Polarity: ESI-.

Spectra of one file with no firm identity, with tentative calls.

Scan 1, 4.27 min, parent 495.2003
495.201 (100, C21H36O11P- (precursor)), 78.959 (82, O3P-), 171.103 (21, C9H15O3-), 152.996 (14, C3H6O5P-), 187.098 (13, C9H15O4-), 125.097 (7, C8H13O-), 323.091 (6, C12H20O8P-)
Call: Tentatively the lipid PA 18:2;O3 (C21H37O11P, [M-H]-). Confidence 0.60.

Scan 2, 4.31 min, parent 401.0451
300.034 (100, C15H10NO4S-), 357.055 (55, C17H13N2O5S-), 401.045 (29, C18H13N2O7S- (precursor)), 314.050 (25, C16H12NO4S-), 100.004 (16, C3H2NO3-)
Call: Likely formula C18H14N2O7S ([M-H]-, ion C18H13N2O7S-). Likely class: Carboxylic acids and derivatives. Confidence 0.78.

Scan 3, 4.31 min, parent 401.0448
300.034 (100, C15H10NO4S-), 357.055 (49, C17H13N2O5S-), 401.044 (24, C18H13N2O7S- (precursor)), 314.050 (23, C16H12NO4S-), 100.004 (15, C3H2NO3-)
Call: Likely formula C18H14N2O7S ([M-H]-, ion C18H13N2O7S-). Likely class: Carboxylic acids and derivatives. Confidence 0.78.

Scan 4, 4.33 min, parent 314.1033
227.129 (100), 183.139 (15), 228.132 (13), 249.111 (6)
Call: The ion is C17H16NO5-. This scan alone may not settle the call. Much of the strong signal is not assigned to this ion.

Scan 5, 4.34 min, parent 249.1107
249.111 (100, C12H18NaO4- (precursor)), 237.111 (43), 223.131 (39), 181.123 (29, C11H17O2-)
Call: Likely formula C12H20O4 ([M+Na-2H]-, ion C12H18NaO4-). Another ion of the same compound would help confirm this. Confidence 0.83.

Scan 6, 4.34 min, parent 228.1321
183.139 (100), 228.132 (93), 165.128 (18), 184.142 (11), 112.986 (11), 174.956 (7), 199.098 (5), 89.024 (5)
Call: Tentatively the lipid FA 12:2;O2 (C12H20O4, [M-H]-). What was isolated is the M+1 isotope of that ion. Confidence 0.52.

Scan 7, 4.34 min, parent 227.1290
227.129 (100, C12H19O4- (precursor)), 183.139 (14, C11H19O2-), 165.128 (3, C11H17O-), 184.142 (2)
Call: Tentatively the lipid FA 12:2;O2 (C12H20O4, [M-H]-). Confidence 0.56.

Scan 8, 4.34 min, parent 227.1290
183.139 (100, C11H19O2-), 227.129 (29, C12H19O4- (precursor)), 165.129 (22, C11H17O-)
Call: Tentatively the lipid FA 12:2;O2 (C12H20O4, [M-H]-). Confidence 0.56.
